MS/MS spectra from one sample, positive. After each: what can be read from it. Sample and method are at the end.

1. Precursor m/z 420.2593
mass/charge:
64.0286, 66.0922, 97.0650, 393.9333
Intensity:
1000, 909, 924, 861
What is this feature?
Ion formula probably C20H38NO8+. A better scan would help confirm this. Some main peaks are unassigned, so the spectrum may be mixed. Elutes at 15.0 min. CE 30.

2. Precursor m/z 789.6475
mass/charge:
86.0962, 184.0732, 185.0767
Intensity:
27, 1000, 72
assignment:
-, C5H15NO4P+, -
What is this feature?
Ion formula probably C44H90N2O7P+. The spectrum may be mixed. Elutes at 15.0 min. CE 30.

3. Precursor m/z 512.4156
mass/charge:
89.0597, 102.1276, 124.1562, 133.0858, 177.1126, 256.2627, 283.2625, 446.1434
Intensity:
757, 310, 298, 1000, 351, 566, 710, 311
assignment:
C4H9O2+, -, -, C6H13O3+, C8H17O4+, C16H34NO+, -, -
What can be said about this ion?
Ion formula probably C26H58NO8+. Likely class: Organooxygen compounds. The spectrum may be mixed. Elutes at 15.0 min. CE 30.

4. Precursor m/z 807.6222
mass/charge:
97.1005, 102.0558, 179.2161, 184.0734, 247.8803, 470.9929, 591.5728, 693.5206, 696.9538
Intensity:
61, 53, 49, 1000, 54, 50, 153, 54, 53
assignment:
C7H13+, -, -, C5H15NO4P+, -, -, -, C41H74O6P+, -
What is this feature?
A weak lead: PS O-37:1, C43H84NO9P, [M+NH4]+. A better scan would help confirm this. Elutes at 15.0 min. CE 30.

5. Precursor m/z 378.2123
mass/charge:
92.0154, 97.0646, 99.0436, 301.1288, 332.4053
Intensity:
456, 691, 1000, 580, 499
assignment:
-, C6H9O+, C5H7O2+, -, -
Annotation?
C17H32NO8+; most likely C17H28O8 as [M+NH4]+. No structure assigned. A better scan would help confirm this. Elutes at 15.0 min. CE 30.
Chance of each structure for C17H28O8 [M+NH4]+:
- C(OCC(COCC1CO1)(COCC1CO1)COCC1CO1)C1CO1 (0.34)
- CCC(=O)OCC(COC(=O)CC)(COC(=O)CC)COC(=O)CC (0.05)
- none of these (0.61)

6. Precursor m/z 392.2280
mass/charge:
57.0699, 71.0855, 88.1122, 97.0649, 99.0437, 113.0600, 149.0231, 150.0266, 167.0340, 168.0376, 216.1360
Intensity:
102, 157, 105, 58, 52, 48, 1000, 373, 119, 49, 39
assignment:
C4H9+, C5H11+, -, C6H9O+, C5H7O2+, C6H9O2+, C8H5O3+, -, C8H7O4+, -, -
Identity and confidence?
Ion formula probably C18H34NO8+. The call may need more than this one scan. The spectrum may be mixed. Elutes at 15.0 min. CE 30.

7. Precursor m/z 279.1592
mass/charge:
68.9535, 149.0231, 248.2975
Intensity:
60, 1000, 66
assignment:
-, C8H5O3+, -
What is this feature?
Ion formula probably C16H23O4+. Likely class: Benzene and substituted derivatives. Elutes at 15.0 min. CE 30.
Chance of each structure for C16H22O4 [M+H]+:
- Dibutyl phthalate, CCCCOC(=O)c1ccccc1C(=O)OCCCC (0.26)
- Diisobutyl phthalate, CC(C)COC(=O)c1ccccc1C(=O)OCC(C)C (0.06)
- Octyl hydrogen phthalate, CCCCCCCCOC(=O)c1ccccc1C(=O)O (0.05)
- none of these (0.63)

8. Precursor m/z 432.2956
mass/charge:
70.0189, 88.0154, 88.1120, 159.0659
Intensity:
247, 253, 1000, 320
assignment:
-, -, C5H14N+, C7H11O4+
What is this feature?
Ion formula probably C22H42NO7+. A better scan would help confirm this. The spectrum may be mixed. Elutes at 15.0 min. CE 30.

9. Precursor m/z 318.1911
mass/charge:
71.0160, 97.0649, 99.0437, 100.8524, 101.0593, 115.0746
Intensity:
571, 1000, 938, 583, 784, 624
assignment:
-, C6H9O+, C5H7O2+, -, C5H9O2+, C6H11O2+
Annotation?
Ion formula probably C15H28NO6+. Elutes at 15.0 min. CE 30.

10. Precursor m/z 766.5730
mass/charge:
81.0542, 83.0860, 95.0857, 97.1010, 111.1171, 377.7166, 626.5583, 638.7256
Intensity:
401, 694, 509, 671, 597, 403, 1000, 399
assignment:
-, C6H11+, C7H11+, C7H13+, C8H15+, -, -, -
Best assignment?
Ion formula probably C44H81NO7P+. Likely class: Glycerophospholipids. A better scan would help confirm this. Elutes at 15.0 min. CE 30.

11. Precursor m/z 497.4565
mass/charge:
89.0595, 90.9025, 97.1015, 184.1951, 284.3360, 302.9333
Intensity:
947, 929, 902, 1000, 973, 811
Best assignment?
Ion formula probably C31H61O4+. A better scan would help confirm this. Some main peaks are unassigned, so the spectrum may be mixed. Elutes at 15.0 min. CE 30.

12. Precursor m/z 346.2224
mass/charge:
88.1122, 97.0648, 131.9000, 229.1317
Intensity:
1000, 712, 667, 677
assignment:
C5H14N+, C6H9O+, -, -
Best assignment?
Ion formula probably C17H32NO6+. Elutes at 15.0 min. CE 30.

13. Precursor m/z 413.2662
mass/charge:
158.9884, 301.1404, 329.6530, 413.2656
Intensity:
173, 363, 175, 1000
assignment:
-, C16H22NaO4+, -, C24H38NaO4+ precursor
What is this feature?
Ion formula probably C24H38NaO4+. A better scan would help confirm this. Elutes at 15.0 min. CE 30.
Chance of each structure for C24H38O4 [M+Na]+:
- Diisooctyl phthalate, CC(C)CCCCCOC(=O)c1ccccc1C(=O)OCCCCCC(C)C (0.09)
- Dioctyl Phthalate, CCCCCCCCOC(=O)c1ccccc1C(=O)OCCCCCCCC (0.08)
- none of these (0.83)

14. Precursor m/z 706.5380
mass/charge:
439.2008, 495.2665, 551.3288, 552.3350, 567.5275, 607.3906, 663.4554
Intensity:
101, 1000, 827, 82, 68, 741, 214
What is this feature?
Ion formula probably C38H77NO8P+. Some main peaks are unassigned, so the spectrum may be mixed. Elutes at 15.0 min. CE 30.

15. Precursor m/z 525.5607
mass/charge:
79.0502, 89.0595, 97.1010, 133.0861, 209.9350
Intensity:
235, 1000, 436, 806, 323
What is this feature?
Low-mass fragments fit 133.0861 C6H13O3+, 97.1010 C7H13+, 89.0595 C4H9O2+. Often a marker: 133.0861 (polyethylene glycol unit), 89.0595 (polyethylene glycol unit); isomers are possible. No formula scored well. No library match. Elutes at 15.0 min. CE 30.

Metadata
Acquired on: Thermo Orbitrap ID-X Tribrid
Run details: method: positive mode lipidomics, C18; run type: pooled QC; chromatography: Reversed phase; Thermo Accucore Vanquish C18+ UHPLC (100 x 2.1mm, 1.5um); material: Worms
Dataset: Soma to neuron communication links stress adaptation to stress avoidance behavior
